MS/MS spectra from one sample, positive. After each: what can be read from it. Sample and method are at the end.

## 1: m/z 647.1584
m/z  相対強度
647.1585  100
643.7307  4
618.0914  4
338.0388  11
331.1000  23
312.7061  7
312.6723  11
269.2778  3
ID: Likely isorhamnetin-3-O-rutinoside, COc1cc(-c2oc3cc(O)cc(O)c3c(=O)c2OC2OC(COC3OC(C)C(O)C(O)C3O)C(O)C(O)C2O)ccc1O or a close isomer (C28H32O16, [M+Na]+). Likely class: Flavonoids. Elutes at 4.1 min.
Candidates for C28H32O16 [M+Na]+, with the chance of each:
  COc1cc(-c2oc3cc(O)cc(O)c3c(=O)c2OCC2OC(OC3OC(C)C(O)C(O)C3O)C(O)C(O)C2O)ccc1O: 0.30
  Isorhamnetin 3-O-neohesperidoside, COc1cc(-c2oc3cc(O)cc(O)c3c(=O)c2OC2OC(CO)C(O)C(O)C2OC2OC(C)C(O)C(O)C2O)ccc1O: 0.12
  isorhamnetin-3-O-rutinoside, COc1cc(-c2oc3cc(O)cc(O)c3c(=O)c2OC2OC(COC3OC(C)C(O)C(O)C3O)C(O)C(O)C2O)ccc1O: 0.09
  COc1cc(-c2oc3cc(OC4OC(COC5OC(C)C(O)C(O)C5O)C(O)C(O)C4O)cc(O)c3c(=O)c2O)ccc1O: 0.05
  something else: 0.44
Peaks:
  647.1585 = C28H32NaO16+ (precursor)
  331.1000 = C12H20NaO9+

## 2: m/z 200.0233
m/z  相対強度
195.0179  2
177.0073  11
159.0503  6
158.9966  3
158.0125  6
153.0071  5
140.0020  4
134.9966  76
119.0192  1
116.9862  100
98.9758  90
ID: Likely inorganic or metal-containing ion. Elutes at 0.3 min.

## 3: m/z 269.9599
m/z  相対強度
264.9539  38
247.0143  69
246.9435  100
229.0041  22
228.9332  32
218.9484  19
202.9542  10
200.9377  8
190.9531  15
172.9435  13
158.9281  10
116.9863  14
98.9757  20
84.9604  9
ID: Likely inorganic or metal-containing ion. Elutes at 0.3 min.

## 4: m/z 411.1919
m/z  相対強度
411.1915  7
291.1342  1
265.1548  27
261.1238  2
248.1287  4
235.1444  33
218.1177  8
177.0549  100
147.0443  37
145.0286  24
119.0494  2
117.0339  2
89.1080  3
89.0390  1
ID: Likely COc1cc(C=CC(=O)NCCCCNC(=O)C=Cc2ccc(O)cc2)ccc1O (C23H26N2O5, [M+H]+). Likely class: Cinnamic acids and derivatives. Elutes at 4.7 min.
Candidates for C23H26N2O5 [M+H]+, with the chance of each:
  COc1cc(C=CC(=O)NCCCCNC(=O)C=Cc2ccc(O)cc2)ccc1O: 0.73
  Coumaroyl feruloylputrescine, COc1cc(C=CC(=O)N(CCCCN)C(=O)C=Cc2ccc(O)cc2)ccc1O: 0.04
  something else: 0.23
Peaks:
  411.1915 = C23H27N2O5+ (precursor)
  265.1548 = C14H21N2O3+
  235.1444 = C13H19N2O2+ (piece *NCCCCNC(=O)C=Cc1ccc(O)cc1)
  218.1177 = C13H16NO2+ (piece *CCCCNC(=O)C=Cc1ccc(O)cc1)
  177.0549 = C10H9O3+ feruloyl acylium
  147.0443 = C9H7O2+ coumaroyl acylium
  145.0286 = C9H5O2+

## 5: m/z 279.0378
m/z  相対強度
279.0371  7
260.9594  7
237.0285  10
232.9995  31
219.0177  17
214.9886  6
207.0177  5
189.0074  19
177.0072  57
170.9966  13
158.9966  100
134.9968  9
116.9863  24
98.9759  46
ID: Likely metal adduct ion. Elutes at 0.3 min.

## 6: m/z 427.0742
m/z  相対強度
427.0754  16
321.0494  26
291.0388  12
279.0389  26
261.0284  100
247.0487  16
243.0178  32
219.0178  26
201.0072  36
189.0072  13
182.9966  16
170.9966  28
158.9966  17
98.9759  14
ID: Likely metal adduct ion. Elutes at 0.3 min.

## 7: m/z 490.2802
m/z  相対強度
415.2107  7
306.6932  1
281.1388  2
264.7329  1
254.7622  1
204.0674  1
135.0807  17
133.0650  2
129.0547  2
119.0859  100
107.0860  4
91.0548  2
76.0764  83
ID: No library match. Formula candidates: C27H40NO7+, score 0.81. If C27H40NO7+: assigned ions: 135.0807 C9H11O+, 119.0859 C9H11+. Elutes at 6.6 min.

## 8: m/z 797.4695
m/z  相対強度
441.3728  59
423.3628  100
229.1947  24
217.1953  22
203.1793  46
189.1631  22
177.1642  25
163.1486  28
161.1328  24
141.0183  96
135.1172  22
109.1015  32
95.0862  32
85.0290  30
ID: Tentatively Soyasaponin III, CC1(C)CC(O)C2(C)CCC3(C)C(=CCC4C5(C)CCC(OC6OC(C(=O)O)C(O)C(O)C6OC6OC(CO)C(O)C(O)C6O)C(C)(CO)C5CCC43C)C2C1 or a related isomer (C42H68O14, [M+H]+). Elutes at 6.0 min.
Candidates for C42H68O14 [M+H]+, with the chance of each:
  Soyasaponin III, CC1(C)CC(O)C2(C)CCC3(C)C(=CCC4C5(C)CCC(OC6OC(C(=O)O)C(O)C(O)C6OC6OC(CO)C(O)C(O)C6O)C(C)(CO)C5CCC43C)C2C1: 0.29
  something else: 0.71
Peaks:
  441.3728 = C30H49O2+
  423.3628 = C30H47O+
  229.1947 = C17H25+
  217.1953 = C16H25+
  203.1793 = C15H23+
  177.1642 = C13H21+
  163.1486 = C12H19+
  161.1328 = C12H17+
  141.0183 = C6H5O4+
  135.1172 = C10H15+
  109.1015 = C8H13+
  95.0862 = C7H11+
  85.0290 = C4H5O2+

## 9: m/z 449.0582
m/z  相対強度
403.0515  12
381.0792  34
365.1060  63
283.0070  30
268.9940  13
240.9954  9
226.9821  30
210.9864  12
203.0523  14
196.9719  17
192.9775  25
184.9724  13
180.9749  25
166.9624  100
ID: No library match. Formula: undetermined. Precursor loses C6H12O6 to 268.9940. Elutes at 0.3 min.

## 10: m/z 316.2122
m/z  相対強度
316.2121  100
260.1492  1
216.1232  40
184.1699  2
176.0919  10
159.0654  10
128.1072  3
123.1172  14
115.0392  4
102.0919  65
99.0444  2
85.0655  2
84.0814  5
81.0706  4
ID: Tentatively COC(=O)CCC(=O)OCCN1C(C)(C)CC(O)CC1(C)C or a related isomer (C16H29NO5, [M+H]+). Likely class: Fatty Acyls. Elutes at 0.4 min.
Candidates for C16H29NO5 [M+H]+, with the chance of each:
  COC(=O)CCC(=O)OCCN1C(C)(C)CC(O)CC1(C)C: 0.37
  C=C(CC(=O)OC)OOCCN1C(C)(C)CC(O)CC1(C)C: 0.07
  COC(=O)CCC(=O)OCCN1C(C)(C)CCC(O)C1(C)C: 0.05
  something else: 0.51
Peaks:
  316.2121 = C16H30NO5+ (precursor)
  216.1232 = C10H18NO4+
  176.0919 = C7H14NO4+
  159.0654 = C7H11O4+
  128.1072 = C7H14NO+
  123.1172 = C9H15+
  115.0392 = C5H7O3+
  102.0919 = C5H12NO+
  84.0814 = C5H10N+
  81.0706 = C6H9+

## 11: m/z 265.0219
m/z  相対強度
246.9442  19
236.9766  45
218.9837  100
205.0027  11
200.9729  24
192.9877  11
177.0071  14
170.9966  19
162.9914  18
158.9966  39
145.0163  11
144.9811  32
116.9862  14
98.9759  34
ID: Reads as calcium adduct ion (CaC11H13O3S+). Elutes at 0.3 min.

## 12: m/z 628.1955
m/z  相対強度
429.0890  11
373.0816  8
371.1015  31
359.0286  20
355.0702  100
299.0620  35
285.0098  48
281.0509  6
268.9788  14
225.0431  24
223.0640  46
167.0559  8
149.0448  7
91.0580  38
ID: Likely siloxane background ion. Elutes at 8.7 min.

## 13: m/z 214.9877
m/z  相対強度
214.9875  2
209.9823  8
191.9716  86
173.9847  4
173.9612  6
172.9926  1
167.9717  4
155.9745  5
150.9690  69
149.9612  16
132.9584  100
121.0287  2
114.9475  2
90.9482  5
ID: Likely inorganic or metal-containing ion. Elutes at 0.3 min.

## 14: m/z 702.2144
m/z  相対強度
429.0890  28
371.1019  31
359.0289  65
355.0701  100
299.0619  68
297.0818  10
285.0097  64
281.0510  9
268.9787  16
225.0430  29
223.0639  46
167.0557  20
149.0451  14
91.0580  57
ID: Likely siloxane background ion. Elutes at 9.1 min.

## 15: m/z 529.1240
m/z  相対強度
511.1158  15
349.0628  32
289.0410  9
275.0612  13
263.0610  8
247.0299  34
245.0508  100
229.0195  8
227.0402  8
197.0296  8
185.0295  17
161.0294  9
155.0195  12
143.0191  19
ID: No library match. Formula candidates: C19H31O13P2+, score 0.34. Precursor loses H2O to 511.1158, C6H12O6 to 349.0628. Elutes at 0.3 min.

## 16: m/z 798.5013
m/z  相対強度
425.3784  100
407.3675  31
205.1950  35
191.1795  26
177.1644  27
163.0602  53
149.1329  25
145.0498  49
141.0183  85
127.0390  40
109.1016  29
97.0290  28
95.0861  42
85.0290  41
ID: Tentatively CC1(C)CCC2(C)C(O)CC3(C)C(=CCC4C5(C)CCC(OC6OC(C(=O)O)C(O)C(O)C6OC6OC(CO)C(O)C(O)C6O)C(C)(C)C5CCC43C)C2C1 or a related isomer (C42H68O13, [M+NH4]+). Likely class: Prenol lipids. Elutes at 6.2 min.
Candidates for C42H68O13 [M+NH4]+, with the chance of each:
  Azukisaponin I, CC1(C)CC(O)C2(C)CCC3(C)C(=CCC4C5(C)CCC(OC6OC(C(=O)O)C(O)C(O)C6OC6OC(CO)C(O)C(O)C6O)C(C)(C)C5CCC43C)C2C1: 0.20
  CC1(C)CCC2(C)C(O)CC3(C)C(=CCC4C5(C)CCC(OC6OC(C(=O)O)C(O)C(O)C6OC6OC(CO)C(O)C(O)C6O)C(C)(C)C5CCC43C)C2C1: 0.05
  CC1(C)CCC2(CO)CCC3(C)C(=CCC4C5(C)CCC(OC6OC(C(=O)O)C(O)C(OC7OC(CO)C(O)C(O)C7O)C6O)C(C)(C)C5CCC43C)C2C1 (in silico): 0.03
  something else: 0.72
Peaks:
  425.3784 = C30H49O+
  407.3675 = C30H47+
  205.1950 = C15H25+
  191.1795 = C14H23+
  177.1644 = C13H21+
  163.0602 = C6H11O5+
  149.1329 = C11H17+
  145.0498 = C6H9O4+
  141.0183 = C6H5O4+
  127.0390 = C6H7O3+
  109.1016 = C8H13+
  97.0290 = C5H5O2+
  95.0861 = C7H11+
  85.0290 = C4H5O2+

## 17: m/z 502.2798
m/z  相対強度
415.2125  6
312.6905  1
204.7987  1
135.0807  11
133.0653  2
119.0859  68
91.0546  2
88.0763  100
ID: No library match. Formula candidates: C28H40NO7+, score 0.80. If C28H40NO7+: assigned ions: 415.2125 C24H31O6+, 135.0807 C9H11O+, 119.0859 C9H11+. Elutes at 6.6 min.

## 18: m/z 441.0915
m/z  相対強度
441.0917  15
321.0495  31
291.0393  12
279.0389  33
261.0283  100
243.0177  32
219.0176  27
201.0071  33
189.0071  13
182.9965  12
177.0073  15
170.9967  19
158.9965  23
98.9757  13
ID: Likely metal adduct ion. Elutes at 0.2 min.

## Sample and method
Source given for the study: Psychotria insularum
Instrument: Q Exactive
Preparation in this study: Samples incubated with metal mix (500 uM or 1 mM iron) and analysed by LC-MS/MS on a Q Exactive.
Sample metadata: material: purified rutin; treatment: no metal added
Project: 10142020 Fe binding compounds
